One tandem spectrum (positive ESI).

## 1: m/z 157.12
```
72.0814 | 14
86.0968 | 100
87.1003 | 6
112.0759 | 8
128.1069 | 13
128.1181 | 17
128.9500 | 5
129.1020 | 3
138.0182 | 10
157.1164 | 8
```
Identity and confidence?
Fragments with one fitting formula: 128.1181 C6H14N3+, 112.0759 C6H10NO+, 86.0968 C5H12N+. Commonly read as 86.0968 (leucine or isoleucine immonium), though other structures fit. Retention 8.6 min.

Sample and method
Organism or sample type: Nostoc punctiforme
Acquired on: Q Exactive
Preparation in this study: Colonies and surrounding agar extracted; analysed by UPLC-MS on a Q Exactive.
Sample: extract: colony and surrounding agar; medium: BG110 agar (no nitrogen); genotype: wild type; strain: ATCC 29133 (PCC 73102)
Study: Nostoc punctiforme ATCC 29133
MassIVE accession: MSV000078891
